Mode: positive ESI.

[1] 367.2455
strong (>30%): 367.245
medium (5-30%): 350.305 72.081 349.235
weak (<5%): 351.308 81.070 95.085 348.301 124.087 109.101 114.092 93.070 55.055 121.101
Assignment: Composition C19H36NaO5+; not identified further. RT = 4.9 min

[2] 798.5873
strong (>30%): 391.284 [C24H39O4+] 373.273 [C24H37O3+] 309.257 [C23H33+] 355.263 [C24H35O2+]
medium (5-30%): 392.287 374.277 337.252 [C24H33O+] 145.101 [C11H13+] 310.260 356.266 149.132 [C11H17+]
weak (<5%): 319.241 [C24H31+] 215.179 [C16H23+] 338.255
Assignment: Likely 12-Ketolithocholic acid, CC(CCC(=O)O)C1CCC2C3CCC4CC(O)CCC4(C)C3CC(=O)C12C or a close isomer (C24H38O4, [2M+NH4]+). Class: Steroids and steroid derivatives. This ion alone may not settle the call. RT = 4.7 min

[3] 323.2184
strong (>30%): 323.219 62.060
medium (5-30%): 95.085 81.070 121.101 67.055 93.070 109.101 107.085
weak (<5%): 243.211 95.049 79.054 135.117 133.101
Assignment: Composition C17H32NaO4+; not identified further. This ion alone may not settle the call. RT = 4.8 min

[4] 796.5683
strong (>30%): 371.258 [C24H35O3+] 389.269 [C24H37O4+] 325.252 [C23H33O+] 373.274 [C24H37O3+] 372.263
medium (5-30%): 391.284 [C24H39O4+] 390.273 406.295 [C24H40NO4+] 309.258 [C23H33+] 355.264 [C24H35O2+] 326.255 147.117 [C11H15+] 353.248 [C24H33O2+] 392.288
Assignment: Ion formula probably C48H78NO8+. RT = 4.8 min.
Ranked candidates for C48H74O8 [M+NH4]+: CC(CCC(=O)O)C1CCC2C3CCC4CC(OC(=O)CCC(C)C5CCC6C7C(O)CC8CC(O)CCC8(C)C7CC(=O)C56C)CCC4(C)C3CC(=O)C12C (in silico), p=0.13; other, p=0.87

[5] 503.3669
strong (>30%): 503.371 [C29H52NaO5+ (precursor)] 203.179 [C15H23+]
medium (5-30%): 175.149 [C13H19+] 95.085 [C7H11+] 173.132 [C13H17+] 133.101 [C10H13+] 189.164 [C14H21+] 147.117 [C11H15+] 439.322 191.142 [C13H19O+] 81.070 [C6H9+] 161.133 [C12H17+] 177.164 [C13H21+] 457.332
Assignment: Ion C29H52NaO5+, likely [M+Na]+ of C29H52O5; structure open. This scan alone may not settle the call. RT = 4.8 min

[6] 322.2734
strong (>30%): 62.060 [C2H8NO+]
medium (5-30%): 95.085 [C7H11+] 81.070 [C6H9+] 322.274 [C20H36NO2+ (precursor)] 109.065 [C7H9O+] 121.101 [C9H13+] 67.054 [C5H7+] 93.070 [C7H9+] 109.101 [C8H13+] 107.086 [C8H11+] 149.133 [C11H17+ (C9H19NO2 lost)] 123.117 [C9H15+ (C11H21NO2 lost)]
weak (<5%): 261.222 [C18H29O+ (C2H7NO lost)] 135.117 [C10H15+ (C10H21NO2 lost)]
Assignment: A weak lead: NAE 18:3, C20H35NO2, [M+H]+. RT = 4.9 min

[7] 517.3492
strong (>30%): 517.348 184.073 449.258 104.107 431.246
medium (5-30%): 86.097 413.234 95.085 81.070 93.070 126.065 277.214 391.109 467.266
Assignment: Fragments with one fitting formula: 126.065 C5H8N3O+, 104.107 C5H14NO+, 95.085 C7H11+, 93.070 C7H9+, 86.097 C5H12N+, 81.070 C6H9+. RT = 4.9 min

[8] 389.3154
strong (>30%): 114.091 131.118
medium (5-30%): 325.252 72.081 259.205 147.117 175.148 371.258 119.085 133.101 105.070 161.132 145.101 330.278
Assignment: Candidate ion formulas, none certain: C24H41N2O2+ (score 0.38, explains 88%). Fragments with one fitting formula: 161.132 C12H17+, 147.117 C11H15+, 145.101 C11H13+, 133.101 C10H13+, 119.085 C9H11+, 105.070 C8H9+, 72.081 C4H10N+. RT = 4.9 min

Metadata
Organism or sample type: Mus musculus
Acquired on: Q Exactive
Study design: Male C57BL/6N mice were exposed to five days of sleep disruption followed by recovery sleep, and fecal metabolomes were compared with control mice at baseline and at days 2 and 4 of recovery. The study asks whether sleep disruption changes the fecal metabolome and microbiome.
Method: C18 UHPLC, Q Exactive, positive mode
Strain: C57BL/6N
Material: feces
Dataset: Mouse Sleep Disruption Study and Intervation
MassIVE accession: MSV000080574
